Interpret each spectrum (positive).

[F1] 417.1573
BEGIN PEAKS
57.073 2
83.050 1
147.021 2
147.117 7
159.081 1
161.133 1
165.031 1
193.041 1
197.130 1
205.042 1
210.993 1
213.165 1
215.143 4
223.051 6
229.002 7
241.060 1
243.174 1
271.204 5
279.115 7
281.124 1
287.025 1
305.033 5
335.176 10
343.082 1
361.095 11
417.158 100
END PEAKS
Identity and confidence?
Likely CC(C)(C)c1ccc(OP2OCC3(COP(O)OC3)CO2)c(C(C)(C)C)c1 (C19H30O6P2, [M+H]+). Likely class: Benzene and substituted derivatives. Estimated probability 0.79. Retention time: 280 s.
Possible structures for C19H30O6P2 [M+H]+ (probability): CC(C)(C)c1ccc(OP2OCC3(COP(O)OC3)CO2)c(C(C)(C)C)c1, p=0.79; none of these, p=0.21
Peak formulas, by exact mass: 83.050: C5H7O+; 147.021: C5H8O3P+; 147.117: C11H15+; 159.081: C11H11O+; 161.133: C12H17+; 197.130: C8H22O3P+; 213.165: C16H21+; 215.143: C15H19O+; 229.002: C5H11O6P2+ (*OP1OCC2(COP(O)OC2)CO1); 243.174: C17H23O+ (C2H8O5P2 lost); 279.115: C15H20O3P+ (C4H11O3P lost); 287.025: C11H13O5P2+ (C8H18O lost); 305.033: C11H15O6P2+ (C8H16 lost); 335.176: C19H28O3P+ (H3O3P lost); 361.095: C15H23O6P2+ (C4H8 lost); 417.158: C19H31O6P2+ (precursor)

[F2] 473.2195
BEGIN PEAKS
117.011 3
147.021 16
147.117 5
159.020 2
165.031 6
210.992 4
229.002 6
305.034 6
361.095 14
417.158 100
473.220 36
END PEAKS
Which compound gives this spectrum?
Precursor loses C4H8 to 417.158. Low-mass fragments fit 147.117 C11H15+. Formula candidates: C23H39O6P2+, score 0.13. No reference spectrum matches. Retention time: 281 s.

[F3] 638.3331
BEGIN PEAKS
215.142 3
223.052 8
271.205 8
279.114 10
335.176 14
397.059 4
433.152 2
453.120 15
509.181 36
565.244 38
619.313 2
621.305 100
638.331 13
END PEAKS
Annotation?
Ion formula probably C33H54NO7P2+. Estimated probability 0.59. Retention time: 284 s.
Possible structures for C33H50O7P2 [M+NH4]+ (probability): CC(C)(C)c1ccc(OP2OCC3(CO2)COP(=O)(Oc2ccc(C(C)(C)C)cc2C(C)(C)C)OC3)c(C(C)(C)C)c1, p=0.39; none of these, p=0.61
Peak formulas, by exact mass: 223.052: C11H12O3P+; 271.205: C19H27O+; 453.120: C21H27O7P2+ (C12H27N lost); 509.181: C25H35O7P2+ (C8H19N lost); 565.244: C29H43O7P2+ (C4H11N lost); 638.331: C33H54NO7P2+ (precursor)

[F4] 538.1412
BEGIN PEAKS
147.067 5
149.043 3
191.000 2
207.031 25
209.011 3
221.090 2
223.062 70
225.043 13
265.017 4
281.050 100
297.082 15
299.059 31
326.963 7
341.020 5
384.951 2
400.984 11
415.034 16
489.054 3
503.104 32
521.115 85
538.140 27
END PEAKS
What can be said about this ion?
Precursor loses NH3 to 521.115, H2O + NH3 to 503.104. Formula: undetermined. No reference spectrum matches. Retention time: 286 s.

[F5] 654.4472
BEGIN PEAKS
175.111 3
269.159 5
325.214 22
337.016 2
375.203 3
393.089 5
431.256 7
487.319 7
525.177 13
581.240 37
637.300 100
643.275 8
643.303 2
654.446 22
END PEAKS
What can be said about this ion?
Ion formula probably C43H60NO4+. This scan alone may not settle the call. Much of the strong signal is not assigned to this ion. Retention time: 286 s.

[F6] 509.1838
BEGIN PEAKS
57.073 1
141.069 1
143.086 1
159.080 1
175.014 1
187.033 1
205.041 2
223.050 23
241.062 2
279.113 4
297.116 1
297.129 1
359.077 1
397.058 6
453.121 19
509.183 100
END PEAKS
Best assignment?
Likely metal adduct ion. Estimated probability 0.66. Retention time: 288 s.

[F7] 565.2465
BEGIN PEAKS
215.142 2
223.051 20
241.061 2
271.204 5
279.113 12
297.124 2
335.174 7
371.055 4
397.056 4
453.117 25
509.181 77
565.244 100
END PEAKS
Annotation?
Ion formula probably C29H43O7P2+. Estimated probability 0.58. Retention time: 288 s.
Peak formulas, by exact mass: 271.204: C19H27O+; 397.056: C17H19O7P2+ (C12H24 lost); 509.181: C25H35O7P2+ (C4H8 lost); 565.244: C29H43O7P2+ (precursor)

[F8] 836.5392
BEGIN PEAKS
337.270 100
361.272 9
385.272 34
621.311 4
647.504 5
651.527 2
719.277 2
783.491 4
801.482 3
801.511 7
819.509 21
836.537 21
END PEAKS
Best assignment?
Ion formula C46H79NO10P+; adduct and structure open. Retention time: 290 s.

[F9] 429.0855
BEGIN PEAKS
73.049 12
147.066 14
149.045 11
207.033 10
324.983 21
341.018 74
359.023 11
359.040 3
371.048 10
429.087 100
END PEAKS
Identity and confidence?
Likely siloxane background ion. Estimated probability 0.95. Retention time: 293 s.

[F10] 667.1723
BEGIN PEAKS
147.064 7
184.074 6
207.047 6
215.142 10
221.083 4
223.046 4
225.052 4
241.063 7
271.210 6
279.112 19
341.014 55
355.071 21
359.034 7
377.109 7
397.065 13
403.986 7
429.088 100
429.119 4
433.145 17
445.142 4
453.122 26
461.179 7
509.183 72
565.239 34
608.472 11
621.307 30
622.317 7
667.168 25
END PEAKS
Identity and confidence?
Likely siloxane background ion. This scan alone may not settle the call. Estimated probability 0.93. Retention time: 294 s.

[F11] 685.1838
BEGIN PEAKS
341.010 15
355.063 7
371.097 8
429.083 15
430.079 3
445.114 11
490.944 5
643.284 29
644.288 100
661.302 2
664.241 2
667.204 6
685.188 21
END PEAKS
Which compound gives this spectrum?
Likely siloxane background ion. This scan alone may not settle the call. Estimated probability 0.93. Retention time: 294 s.

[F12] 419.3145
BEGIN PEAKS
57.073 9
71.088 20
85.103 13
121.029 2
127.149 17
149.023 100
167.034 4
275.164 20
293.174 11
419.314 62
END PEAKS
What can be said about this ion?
Likely Diisononyl phthalate, CC(C)CCCCCCOC(=O)c1ccccc1C(=O)OCCCCCCC(C)C or a close isomer (C26H42O4, [M+H]+). Likely class: Benzene and substituted derivatives. Estimated probability 0.76. Retention time: 297 s.
Possible structures for C26H42O4 [M+H]+ (probability): Diisononyl phthalate, CC(C)CCCCCCOC(=O)c1ccccc1C(=O)OCCCCCCC(C)C, p=0.76; Bis(3,5,5-trimethylhexyl) phthalate, CC(CCOC(=O)c1ccccc1C(=O)OCCC(C)CC(C)(C)C)CC(C)(C)C, p=0.08; none of these, p=0.16
Peak formulas, by exact mass: 127.149: C9H19+; 149.023: C8H5O3+; 275.164: C17H23O3+ (C9H20O lost); 293.174: C17H25O4+ (C9H18 lost); 419.314: C26H43O4+ (precursor)

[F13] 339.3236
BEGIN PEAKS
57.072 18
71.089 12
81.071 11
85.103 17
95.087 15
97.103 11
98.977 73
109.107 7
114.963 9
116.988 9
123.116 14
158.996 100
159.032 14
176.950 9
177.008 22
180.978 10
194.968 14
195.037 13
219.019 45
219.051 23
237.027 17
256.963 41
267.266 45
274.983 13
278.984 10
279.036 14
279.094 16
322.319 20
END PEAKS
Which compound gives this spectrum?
Formula: undetermined. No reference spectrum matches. Retention time: 298 s.

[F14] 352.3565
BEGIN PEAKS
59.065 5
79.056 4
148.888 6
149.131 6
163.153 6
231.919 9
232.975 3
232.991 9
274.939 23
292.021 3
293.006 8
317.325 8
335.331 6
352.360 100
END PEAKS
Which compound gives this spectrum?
Ion formula probably C23H46NO+. This scan alone may not settle the call. Retention time: 304 s.

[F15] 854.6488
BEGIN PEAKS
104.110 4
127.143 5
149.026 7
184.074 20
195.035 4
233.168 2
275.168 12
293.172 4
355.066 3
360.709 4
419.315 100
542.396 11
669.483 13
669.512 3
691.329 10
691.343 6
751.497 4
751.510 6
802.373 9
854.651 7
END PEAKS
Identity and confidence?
[2M+NH4]+ of C26H42O4; a weak lead is Diisononyl phthalate, CC(C)CCCCCCOC(=O)c1ccccc1C(=O)OCCCCCCC(C)C or something close to it. Likely class: Benzene and substituted derivatives. Another ion of the same compound would help confirm this. Estimated probability 0.62. Retention time: 305 s.
Peak formulas, by exact mass: 184.074: C12H10NO+; 293.172: C17H25O4+; 419.315: C26H43O4+; 854.651: C52H88NO8+ (precursor)

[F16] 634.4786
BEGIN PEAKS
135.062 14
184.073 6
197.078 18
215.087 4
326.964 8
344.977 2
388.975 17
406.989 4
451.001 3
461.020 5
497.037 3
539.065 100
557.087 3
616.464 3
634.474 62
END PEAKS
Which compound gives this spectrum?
Ion formula probably C34H69NO7P+. Much of the strong signal is not assigned to this ion. Retention time: 311 s.

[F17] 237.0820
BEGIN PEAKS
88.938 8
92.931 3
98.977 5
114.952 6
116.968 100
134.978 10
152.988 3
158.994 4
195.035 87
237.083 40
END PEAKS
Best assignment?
Likely calcium adduct ion: CaC8H21O3S+. Estimated probability 0.93. Retention time: 314 s.

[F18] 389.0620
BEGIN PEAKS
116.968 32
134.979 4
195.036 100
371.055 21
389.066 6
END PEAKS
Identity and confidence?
Possibly a dimer of the ion at 195.036. Precursor loses H2O to 371.055. Formula: undetermined. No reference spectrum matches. Retention time: 316 s.

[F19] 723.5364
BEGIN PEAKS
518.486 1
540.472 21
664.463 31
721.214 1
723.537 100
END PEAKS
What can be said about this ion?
Tentatively the lipid SM 34:2;O2 (C39H77N2O6P, [M+Na]+). Estimated probability 0.55. Retention time: 317 s.
Peak formulas, by exact mass: 664.463: C36H68NNaO6P+ (C3H9N lost); 723.537: C39H77N2NaO6P+ (precursor)

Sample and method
Run type: pooled QC
Method: positive ion mode
Dataset: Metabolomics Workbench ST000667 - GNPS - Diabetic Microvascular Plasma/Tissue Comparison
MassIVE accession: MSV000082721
